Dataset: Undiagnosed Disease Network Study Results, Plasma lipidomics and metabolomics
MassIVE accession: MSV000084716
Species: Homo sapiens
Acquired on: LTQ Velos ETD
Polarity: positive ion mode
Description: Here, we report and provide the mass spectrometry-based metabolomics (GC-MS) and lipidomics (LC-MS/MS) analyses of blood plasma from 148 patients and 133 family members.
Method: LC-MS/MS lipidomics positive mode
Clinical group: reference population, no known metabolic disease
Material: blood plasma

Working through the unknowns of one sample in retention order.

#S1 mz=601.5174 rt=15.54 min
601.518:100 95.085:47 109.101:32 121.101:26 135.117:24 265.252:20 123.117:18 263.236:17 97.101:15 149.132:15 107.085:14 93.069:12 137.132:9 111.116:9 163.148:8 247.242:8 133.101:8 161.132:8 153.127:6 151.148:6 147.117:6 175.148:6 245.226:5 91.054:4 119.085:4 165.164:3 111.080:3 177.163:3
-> Ion C39H69O4+, likely [M+H-H2O]+ of C39H70O5; structure open. Confidence 0.84.
Peak assignments: 91.054 C7H7+; 93.069 C7H9+; 95.085 C7H11+; 97.101 C7H13+; 107.085 C8H11+; 109.101 C8H13+; 111.080 C7H11O+; 111.116 C8H15+; 119.085 C9H11+; 121.101 C9H13+; 123.117 C9H15+; 133.101 C10H13+; 135.117 C10H15+; 137.132 C10H17+; 147.117 C11H15+; 149.132 C11H17+; 151.148 C11H19+; 153.127 C10H17O+; 161.132 C12H17+; 163.148 C12H19+; 165.164 C12H21+; 175.148 C13H19+; 177.163 C13H21+; 245.226 C18H29+; 247.242 C18H31+; 263.236 C18H31O+; 265.252 C18H33O+; 601.518 C39H69O4+ (precursor)

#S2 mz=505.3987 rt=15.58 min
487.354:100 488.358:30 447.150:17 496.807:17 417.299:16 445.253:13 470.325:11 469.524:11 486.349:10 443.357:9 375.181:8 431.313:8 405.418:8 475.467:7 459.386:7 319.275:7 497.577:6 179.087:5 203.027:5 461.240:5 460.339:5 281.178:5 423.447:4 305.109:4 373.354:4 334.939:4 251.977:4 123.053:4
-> Best ion formula, uncertain: C30H53N2O4+. A better scan would help confirm this.

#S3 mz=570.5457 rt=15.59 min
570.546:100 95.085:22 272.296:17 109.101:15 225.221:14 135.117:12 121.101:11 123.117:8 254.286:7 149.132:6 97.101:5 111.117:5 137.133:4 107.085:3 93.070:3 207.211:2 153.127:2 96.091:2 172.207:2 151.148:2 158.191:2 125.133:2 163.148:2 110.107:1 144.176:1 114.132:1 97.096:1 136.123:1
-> Fragments with one fitting formula: 163.148 C12H19+, 153.127 C10H17O+, 151.148 C11H19+, 149.132 C11H17+, 137.133 C10H17+, 135.117 C10H15+, 125.133 C9H17+, 123.117 C9H15+, 121.101 C9H13+, 111.117 C8H15+, 109.101 C8H13+, 107.085 C8H11+, 97.101 C7H13+, 95.085 C7H11+, 93.070 C7H9+.

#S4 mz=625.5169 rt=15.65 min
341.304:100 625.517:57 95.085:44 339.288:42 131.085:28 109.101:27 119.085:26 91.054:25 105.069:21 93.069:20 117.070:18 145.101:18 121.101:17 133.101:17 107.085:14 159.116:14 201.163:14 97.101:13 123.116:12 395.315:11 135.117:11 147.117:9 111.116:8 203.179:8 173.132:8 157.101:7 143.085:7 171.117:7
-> Best ion formula, uncertain: C41H69O4+. Class: Glycerolipids. Confidence 0.80.
Peak assignments: 91.054 C7H7+; 93.069 C7H9+; 95.085 C7H11+; 97.101 C7H13+; 105.069 C8H9+; 107.085 C8H11+; 109.101 C8H13+; 111.116 C8H15+; 117.070 C9H9+; 119.085 C9H11+; 121.101 C9H13+; 123.116 C9H15+; 131.085 C10H11+; 133.101 C10H13+; 135.117 C10H15+; 143.085 C11H11+; 145.101 C11H13+; 147.117 C11H15+; 157.101 C12H13+; 159.116 C12H15+; 171.117 C13H15+; 173.132 C13H17+; 201.163 C15H21+; 203.179 C15H23+; 339.288 C21H39O3+; 341.304 C21H41O3+; 395.315 C24H43O4+; 625.517 C41H69O4+ (precursor)

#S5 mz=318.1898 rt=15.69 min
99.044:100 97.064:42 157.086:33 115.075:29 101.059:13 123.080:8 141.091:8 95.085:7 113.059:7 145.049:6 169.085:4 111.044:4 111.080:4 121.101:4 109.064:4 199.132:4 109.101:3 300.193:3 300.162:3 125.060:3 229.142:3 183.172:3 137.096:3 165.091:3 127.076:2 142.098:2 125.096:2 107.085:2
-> Ion C15H28NO6+, likely [M+NH4]+ of C15H24O6; structure open. Confidence 0.87.
Structure candidates for C15H24O6 [M+NH4]+, most likely first: CC=COC1C(C2COC(C)(C)O2)OC2OC(C)(C)OC21, p=0.11; other, p=0.89
Peak assignments: 95.085 C7H11+; 97.064 C6H9O+; 99.044 C5H7O2+; 101.059 C5H9O2+; 111.044 C6H7O2+; 113.059 C6H9O2+; 115.075 C6H11O2+; 123.080 C8H11O+; 141.091 C8H13O2+; 145.049 C6H9O4+; 157.086 C8H13O3+; 169.085 C9H13O3+

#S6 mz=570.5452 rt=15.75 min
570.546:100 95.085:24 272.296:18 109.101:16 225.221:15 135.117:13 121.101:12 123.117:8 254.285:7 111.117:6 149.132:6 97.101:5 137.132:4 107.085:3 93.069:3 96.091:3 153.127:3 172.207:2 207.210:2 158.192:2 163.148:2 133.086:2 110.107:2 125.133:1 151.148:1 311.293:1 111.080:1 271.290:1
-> Fragments with one fitting formula: 163.148 C12H19+, 153.127 C10H17O+, 151.148 C11H19+, 149.132 C11H17+, 137.132 C10H17+, 135.117 C10H15+, 133.086 C6H13O3+, 125.133 C9H17+, 123.117 C9H15+, 121.101 C9H13+, 111.117 C8H15+, 111.080 C7H11O+, 109.101 C8H13+, 107.085 C8H11+, 97.101 C7H13+, 95.085 C7H11+, 93.069 C7H9+.

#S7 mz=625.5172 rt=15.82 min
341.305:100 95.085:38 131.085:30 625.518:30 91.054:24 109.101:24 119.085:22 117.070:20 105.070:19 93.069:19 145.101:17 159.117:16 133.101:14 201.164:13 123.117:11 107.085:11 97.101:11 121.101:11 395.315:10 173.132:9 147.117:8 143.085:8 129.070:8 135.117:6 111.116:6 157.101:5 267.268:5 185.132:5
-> Best ion formula, uncertain: C41H69O4+.
Peak assignments: 91.054 C7H7+; 93.069 C7H9+; 95.085 C7H11+; 97.101 C7H13+; 105.070 C8H9+; 107.085 C8H11+; 109.101 C8H13+; 111.116 C8H15+; 117.070 C9H9+; 119.085 C9H11+; 121.101 C9H13+; 123.117 C9H15+; 129.070 C10H9+; 131.085 C10H11+; 133.101 C10H13+; 135.117 C10H15+; 143.085 C11H11+; 145.101 C11H13+; 147.117 C11H15+; 157.101 C12H13+; 159.117 C12H15+; 173.132 C13H17+; 185.132 C14H17+; 201.164 C15H21+; 267.268 C18H35O+; 341.305 C21H41O3+; 395.315 C24H43O4+; 625.518 C41H69O4+ (precursor)

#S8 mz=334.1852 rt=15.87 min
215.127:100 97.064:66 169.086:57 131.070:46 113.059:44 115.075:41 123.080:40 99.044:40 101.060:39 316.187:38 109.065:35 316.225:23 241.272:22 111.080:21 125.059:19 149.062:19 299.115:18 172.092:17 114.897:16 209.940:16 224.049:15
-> Best ion formula, uncertain: C15H28NO7+. The call may need more than this one scan. Confidence 0.79.
Peak assignments: 97.064 C6H9O+; 99.044 C5H7O2+; 101.060 C5H9O2+; 109.065 C7H9O+; 111.080 C7H11O+; 113.059 C6H9O2+; 115.075 C6H11O2+; 123.080 C8H11O+; 125.059 C7H9O2+; 131.070 C6H11O3+; 169.086 C9H13O3+; 215.127 C11H19O4+

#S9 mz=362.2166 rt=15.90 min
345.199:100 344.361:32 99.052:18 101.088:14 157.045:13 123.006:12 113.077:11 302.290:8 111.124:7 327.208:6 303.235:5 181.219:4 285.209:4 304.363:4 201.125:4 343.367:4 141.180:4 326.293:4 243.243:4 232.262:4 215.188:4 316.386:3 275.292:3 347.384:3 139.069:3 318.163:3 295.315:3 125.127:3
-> The ion is C17H32NO7+. A better scan would help confirm this.

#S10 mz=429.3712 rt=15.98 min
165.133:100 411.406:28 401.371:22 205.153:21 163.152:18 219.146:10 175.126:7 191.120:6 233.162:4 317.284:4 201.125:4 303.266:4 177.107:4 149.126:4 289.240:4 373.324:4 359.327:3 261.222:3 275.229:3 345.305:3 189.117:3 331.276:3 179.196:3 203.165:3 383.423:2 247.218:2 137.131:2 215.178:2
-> The ion is C29H49O2+. A better scan would help confirm this. Much of the strong signal is not assigned to this ion.

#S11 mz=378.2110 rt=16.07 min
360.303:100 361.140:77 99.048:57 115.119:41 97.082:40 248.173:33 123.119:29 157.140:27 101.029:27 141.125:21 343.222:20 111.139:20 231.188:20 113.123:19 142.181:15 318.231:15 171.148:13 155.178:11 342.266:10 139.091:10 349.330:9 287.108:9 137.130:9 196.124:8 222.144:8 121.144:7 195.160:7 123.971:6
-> Best ion formula, uncertain: C17H32NO8+. A better scan would help confirm this.

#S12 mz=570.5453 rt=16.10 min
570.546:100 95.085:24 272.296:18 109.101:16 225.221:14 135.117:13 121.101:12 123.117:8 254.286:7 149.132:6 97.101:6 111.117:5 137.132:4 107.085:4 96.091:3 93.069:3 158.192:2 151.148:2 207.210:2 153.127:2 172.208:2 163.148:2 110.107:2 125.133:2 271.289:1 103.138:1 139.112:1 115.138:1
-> Fragments with one fitting formula: 163.148 C12H19+, 153.127 C10H17O+, 151.148 C11H19+, 149.132 C11H17+, 137.132 C10H17+, 135.117 C10H15+, 125.133 C9H17+, 123.117 C9H15+, 121.101 C9H13+, 111.117 C8H15+, 109.101 C8H13+, 107.085 C8H11+, 97.101 C7H13+, 95.085 C7H11+, 93.069 C7H9+.

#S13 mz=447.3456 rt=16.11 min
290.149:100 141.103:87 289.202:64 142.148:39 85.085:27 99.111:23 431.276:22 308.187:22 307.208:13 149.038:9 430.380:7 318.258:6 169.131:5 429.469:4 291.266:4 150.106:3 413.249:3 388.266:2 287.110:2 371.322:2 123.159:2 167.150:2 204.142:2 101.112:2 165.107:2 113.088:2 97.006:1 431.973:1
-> Best ion formula, uncertain: C28H47O4+. A better scan would help confirm this. Much of the strong signal is not assigned to this ion.

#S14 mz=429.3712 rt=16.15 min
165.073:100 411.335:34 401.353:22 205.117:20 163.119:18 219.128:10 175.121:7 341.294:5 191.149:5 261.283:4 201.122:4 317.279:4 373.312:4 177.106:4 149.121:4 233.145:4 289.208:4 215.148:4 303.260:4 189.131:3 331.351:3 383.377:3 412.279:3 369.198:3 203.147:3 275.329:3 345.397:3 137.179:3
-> Best ion formula, uncertain: C29H49O2+. A better scan would help confirm this. Much of the strong signal is not assigned to this ion.

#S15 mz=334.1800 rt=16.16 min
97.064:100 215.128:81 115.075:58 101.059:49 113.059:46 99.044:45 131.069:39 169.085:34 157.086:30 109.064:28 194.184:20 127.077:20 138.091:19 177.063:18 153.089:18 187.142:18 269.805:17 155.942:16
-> Fragments with one fitting formula: 157.086 C8H13O3+, 138.091 C8H12NO+, 115.075 C6H11O2+, 113.059 C6H9O2+, 109.064 C7H9O+, 101.059 C5H9O2+, 99.044 C5H7O2+.

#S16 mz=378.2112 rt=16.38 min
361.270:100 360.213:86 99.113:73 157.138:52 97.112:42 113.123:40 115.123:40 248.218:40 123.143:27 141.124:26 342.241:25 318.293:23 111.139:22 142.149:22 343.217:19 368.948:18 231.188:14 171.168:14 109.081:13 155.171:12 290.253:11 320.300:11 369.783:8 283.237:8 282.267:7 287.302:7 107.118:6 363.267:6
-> Best ion formula, uncertain: C17H32NO8+. A better scan would help confirm this.

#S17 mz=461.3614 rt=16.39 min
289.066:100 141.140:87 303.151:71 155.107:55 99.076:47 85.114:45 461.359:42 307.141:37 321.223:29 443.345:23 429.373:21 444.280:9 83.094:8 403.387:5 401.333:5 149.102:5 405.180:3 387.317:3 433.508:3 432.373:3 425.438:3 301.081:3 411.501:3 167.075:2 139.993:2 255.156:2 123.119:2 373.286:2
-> Best ion formula, uncertain: C29H49O4+. A better scan would help confirm this. Much of the strong signal is not assigned to this ion.

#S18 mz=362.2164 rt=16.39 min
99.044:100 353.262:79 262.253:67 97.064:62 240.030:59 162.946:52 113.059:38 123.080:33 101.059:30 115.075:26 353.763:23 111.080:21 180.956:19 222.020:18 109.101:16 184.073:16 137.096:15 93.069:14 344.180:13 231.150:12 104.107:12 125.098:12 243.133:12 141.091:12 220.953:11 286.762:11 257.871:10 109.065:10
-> Ion C17H32NO7+, likely [M+NH4]+ of C17H28O7; structure open. A better scan would help confirm this. Confidence 0.75.
Peak assignments: 93.069 C7H9+; 97.064 C6H9O+; 99.044 C5H7O2+; 101.059 C5H9O2+; 109.065 C7H9O+; 109.101 C8H13+; 111.080 C7H11O+; 113.059 C6H9O2+; 115.075 C6H11O2+; 123.080 C8H11O+; 137.096 C9H13O+; 141.091 C8H13O2+; 184.073 C9H12O4+•

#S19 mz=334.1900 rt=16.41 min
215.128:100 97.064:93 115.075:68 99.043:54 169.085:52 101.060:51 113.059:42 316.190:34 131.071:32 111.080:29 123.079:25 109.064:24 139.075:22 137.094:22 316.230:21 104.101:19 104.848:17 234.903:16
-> Fragments with one fitting formula: 139.075 C8H11O2+, 115.075 C6H11O2+, 113.059 C6H9O2+, 111.080 C7H11O+, 109.064 C7H9O+, 101.060 C5H9O2+.
